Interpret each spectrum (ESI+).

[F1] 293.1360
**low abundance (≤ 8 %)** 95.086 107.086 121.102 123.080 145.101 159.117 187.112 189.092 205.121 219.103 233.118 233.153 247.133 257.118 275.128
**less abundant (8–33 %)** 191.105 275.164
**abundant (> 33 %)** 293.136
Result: Best ion formula, uncertain: C14H22NaO5+. Observed at 7.4 min.
Fragment ions: 95.086 = C7H11+; 107.086 = C8H11+; 121.102 = C9H13+; 123.080 = C8H11O+; 145.101 = C11H13+; 159.117 = C12H15+; 187.112 = C13H15O+; 189.092 = C12H13O2+; 191.105 = C10H16NaO2+; 233.118 = C14H17O3+; 293.136 = C14H22NaO5+ precursor

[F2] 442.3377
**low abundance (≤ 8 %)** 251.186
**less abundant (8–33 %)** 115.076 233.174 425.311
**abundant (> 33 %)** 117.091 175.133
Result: Likely PPG (7), CC(O)COC(C)COC(C)COC(C)COC(C)COC(C)COC(C)CO (C21H44O8, [M+NH4]+). Class: Organooxygen compounds. Observed at 7.0 min.
Candidates for C21H44O8 [M+NH4]+, with the chance of each: 0.76 PPG (7), CC(O)COC(C)COC(C)COC(C)COC(C)COC(C)COC(C)CO; 0.04 CC(O)COCC(C)OCC(C)OCC(C)OCC(C)OCC(C)OCC(C)O; 0.20 other
Fragment ions: 115.076 = C6H11O2+; 117.091 = C6H13O2+; 175.133 = C9H19O3+; 233.174 = C12H25O4+; 251.186 = C12H27O5+; 425.311 = C21H45O8+

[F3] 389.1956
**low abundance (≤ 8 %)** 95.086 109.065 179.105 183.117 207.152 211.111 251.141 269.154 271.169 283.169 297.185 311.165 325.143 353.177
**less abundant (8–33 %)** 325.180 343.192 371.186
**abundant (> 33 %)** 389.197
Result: Tentatively Quassin, COC1=CC(C)C2CC3OC(=O)CC4C(C)=C(OC)C(=O)C(C2(C)C1=O)C34C (C22H28O6, [M+H]+). Class: Prenol lipids. Observed at 7.1 min.
Candidates for C22H28O6 [M+H]+, with the chance of each: 0.57 Quassin, COC1=CC(C)C2CC3OC(=O)CC4C(C)=C(OC)C(=O)C(C2(C)C1=O)C34C; 0.07 CC12CCC(=O)C=C1CCC1C2C(=O)CC2(C)C1CCC21OC(=O)C(O)C1O; 0.04 COC1=CC(C)C2CC3OC(=O)C=C4C(C)C5OCOC5C(C43C)C2(C)C1=O; 0.32 other
Fragment ions: 95.086 = C7H11+; 109.065 = C7H9O+; 183.117 = C14H15+; 269.154 = C18H21O2+; 271.169 = C18H23O2+; 297.185 = C20H25O2+; 311.165 = C20H23O3+; 325.143 = C20H21O4+; 325.180 = C21H25O3+; 343.192 = C21H27O4+; 371.186 = C22H27O5+; 389.197 = C22H29O6+ precursor

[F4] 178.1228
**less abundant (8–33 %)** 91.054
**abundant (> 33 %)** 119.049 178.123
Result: Ion formula C11H16NO+; adduct and structure open. Observed at 7.3 min.
Candidates for C11H16NO [M]+, with the chance of each: 0.28 trimethyl(phenacyl)azanium, C[N+](C)(C)CC(=O)c1ccccc1; 0.18 (2-formylphenyl)methyl-trimethylazanium, C[N+](C)(C)Cc1ccccc1C=O; 0.13 [(E)-2-(4-hydroxyphenyl)ethenyl]-trimethylazanium, C[N+](C)(C)C=Cc1ccc(O)cc1; 0.05 trimethyl-(4-methylbenzoyl)azanium, Cc1ccc(C(=O)[N+](C)(C)C)cc1; 0.36 other
Fragment ions: 91.054 = C7H7+; 119.049 = C8H7O+; 178.123 = C11H16NO+ precursor

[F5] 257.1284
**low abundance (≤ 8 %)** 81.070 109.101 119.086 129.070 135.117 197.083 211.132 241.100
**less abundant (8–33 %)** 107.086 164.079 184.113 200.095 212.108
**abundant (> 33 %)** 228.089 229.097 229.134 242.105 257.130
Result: Mass differences fit CO to 229.134, C2H4 to 229.097, CH3NO to 212.108. Tentative formulas, best first: C15H17N2O2+ (score 0.86, explains 86%). Top candidate: [M+H]+ of C15H16N2O2. Assuming C15H17N2O2+: peaks explained: 229.134 C14H17N2O+, 229.097 C13H13N2O2+, 212.108 C14H14NO+, 184.113 C13H14N+, 129.070 C10H9+, 119.086 C9H11+, 109.101 C8H13+, 107.086 C8H11+, 81.070 C6H9+. Observed at 7.4 min.

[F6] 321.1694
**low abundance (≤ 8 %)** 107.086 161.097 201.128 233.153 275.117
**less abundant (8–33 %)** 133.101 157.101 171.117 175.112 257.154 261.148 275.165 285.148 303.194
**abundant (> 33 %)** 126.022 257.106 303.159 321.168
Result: Mass differences fit H2O to 303.159, CH2O2 to 275.165, C2H4O2 to 261.148, CH2O2 + H2O to 257.154. By mass alone: 171.117 C13H15+, 157.101 C12H13+, 133.101 C10H13+, 107.086 C8H11+. Observed at 7.4 min.

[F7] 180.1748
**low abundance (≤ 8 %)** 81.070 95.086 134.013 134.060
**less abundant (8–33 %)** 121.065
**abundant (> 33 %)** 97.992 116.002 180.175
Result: Ion formula C12H22N+; adduct and structure open. A better scan would help confirm this. Some main peaks are unassigned, so the spectrum may be mixed. Observed at 7.5 min.

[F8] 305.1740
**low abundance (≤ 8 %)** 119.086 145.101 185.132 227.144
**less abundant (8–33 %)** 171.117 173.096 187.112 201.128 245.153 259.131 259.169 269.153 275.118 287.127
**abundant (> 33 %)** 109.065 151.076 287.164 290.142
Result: Mass differences fit H2O to 287.164, CH2O2 to 259.169, C2H4O2 to 245.153. By mass alone: 171.117 C13H15+, 151.076 C9H11O2+, 145.101 C11H13+, 119.086 C9H11+, 109.065 C7H9O+. Observed at 7.3 min.

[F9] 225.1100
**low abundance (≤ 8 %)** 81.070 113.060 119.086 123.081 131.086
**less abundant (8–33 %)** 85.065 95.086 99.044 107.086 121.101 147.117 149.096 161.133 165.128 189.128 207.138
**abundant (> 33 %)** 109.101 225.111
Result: Best ion formula, uncertain: C10H18NaO4+. Observed at 7.1 min.
Fragment ions: 81.070 = C6H9+; 85.065 = C5H9O+; 95.086 = C7H11+; 99.044 = C5H7O2+; 107.086 = C8H11+; 109.101 = C8H13+; 113.060 = C6H9O2+; 119.086 = C9H11+; 121.101 = C9H13+; 123.081 = C8H11O+; 131.086 = C10H11+; 149.096 = C10H13O+; 225.111 = C10H18NaO4+ precursor

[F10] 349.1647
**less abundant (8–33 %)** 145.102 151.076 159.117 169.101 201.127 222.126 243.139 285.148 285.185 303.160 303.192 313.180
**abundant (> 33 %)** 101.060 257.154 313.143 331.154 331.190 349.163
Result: Mass differences fit H2O to 331.154, 2 H2O to 313.143, CH2O2 to 303.160, C6H12O6 to 169.101. By mass alone: 169.101 C13H13+, 159.117 C12H15+, 145.102 C11H13+, 101.060 C5H9O2+. Observed at 7.4 min.

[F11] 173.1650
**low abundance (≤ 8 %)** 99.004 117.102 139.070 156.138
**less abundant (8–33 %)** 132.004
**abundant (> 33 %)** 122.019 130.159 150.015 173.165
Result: Ion formula C9H21N2O+; adduct and structure open. Some main peaks are unassigned, so the spectrum may be mixed. Observed at 7.3 min.

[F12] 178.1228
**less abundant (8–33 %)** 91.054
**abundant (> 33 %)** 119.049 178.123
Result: Ion formula C11H16NO+; adduct and structure open. Observed at 7.2 min.
Candidates for C11H16NO [M]+, with the chance of each: 0.28 trimethyl(phenacyl)azanium, C[N+](C)(C)CC(=O)c1ccccc1; 0.18 (2-formylphenyl)methyl-trimethylazanium, C[N+](C)(C)Cc1ccccc1C=O; 0.13 [(E)-2-(4-hydroxyphenyl)ethenyl]-trimethylazanium, C[N+](C)(C)C=Cc1ccc(O)cc1; 0.05 trimethyl-(4-methylbenzoyl)azanium, Cc1ccc(C(=O)[N+](C)(C)C)cc1; 0.36 other
Fragment ions: 91.054 = C7H7+; 119.049 = C8H7O+; 178.123 = C11H16NO+ precursor

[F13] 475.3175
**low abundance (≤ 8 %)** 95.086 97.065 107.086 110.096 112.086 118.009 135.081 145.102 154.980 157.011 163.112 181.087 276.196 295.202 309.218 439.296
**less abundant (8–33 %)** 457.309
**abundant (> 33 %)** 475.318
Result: Best ion formula, uncertain: C27H43N2O5+. Observed at 7.3 min.
Fragment ions: 95.086 = C7H11+; 97.065 = C6H9O+; 107.086 = C8H11+; 110.096 = C7H12N+; 135.081 = C9H11O+; 145.102 = C11H13+; 163.112 = C11H15O+; 276.196 = C17H26NO2+; 295.202 = C16H27N2O3+; 309.218 = C17H29N2O3+; 439.296 = C27H39N2O3+; 475.318 = C27H43N2O5+ precursor

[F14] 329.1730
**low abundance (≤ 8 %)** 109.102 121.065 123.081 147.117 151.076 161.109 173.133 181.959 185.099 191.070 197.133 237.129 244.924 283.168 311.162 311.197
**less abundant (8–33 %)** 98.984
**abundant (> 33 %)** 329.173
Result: Mass differences fit H2O to 311.162, CH2O2 to 283.168. Tentative formulas, best first: C13H30O7P+ (score 0.67, explains 61%); C18H26NaO4+ (score 0.15, explains 67%). Top candidate: [M+H]+ of C13H29O7P. Assuming C13H30O7P+: fragment formulas: 311.162 C13H28O6P+, 283.168 C12H28O5P+, 173.133 C13H17+, 151.076 C9H11O2+, 147.117 C11H15+, 123.081 C8H11O+, 121.065 C8H9O+, 109.102 C8H13+, 98.984 H4O4P+. Observed at 7.1 min.

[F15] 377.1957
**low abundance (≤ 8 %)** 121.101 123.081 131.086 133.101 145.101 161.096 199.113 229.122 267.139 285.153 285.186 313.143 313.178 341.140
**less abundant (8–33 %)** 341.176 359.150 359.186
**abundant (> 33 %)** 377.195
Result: Likely formula C21H28O6 ([M+H]+, ion C21H29O6+). Observed at 7.1 min.
Candidates for C21H28O6 [M+H]+, with the chance of each: 0.08 CCC12CCC3=C(COC3=O)C1CC1OC13C(O)C(C(C)C)C(O)C1OC123; 0.07 picrasin B, COC1=C(C)C2CC(=O)OC3CC4C(C)CC(O)C(=O)C4(C)C(C1=O)C32C; 0.04 12alpha-Hydroxy-13,18-dehydroparain, C=C1C(O)C(O)C2C3(C)C(=O)C(OC)=CC(C)C3CC3OC(=O)CC1C32C; 0.81 other
Fragment ions: 121.101 = C9H13+; 123.081 = C8H11O+; 131.086 = C10H11+; 133.101 = C10H13+; 145.101 = C11H13+; 161.096 = C11H13O+; 229.122 = C15H17O2+; 267.139 = C18H19O2+; 285.186 = C19H25O2+; 341.176 = C21H25O4+; 359.186 = C21H27O5+; 377.195 = C21H29O6+ precursor

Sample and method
Source given for the study: environmental samples
MS platform: Q-Exactive
Preparation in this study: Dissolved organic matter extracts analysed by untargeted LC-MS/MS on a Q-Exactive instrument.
Method: Q-Exactive LC-MS/MS
Material: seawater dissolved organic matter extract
Title: DOM Scripps Pier - 02162016
Keywords: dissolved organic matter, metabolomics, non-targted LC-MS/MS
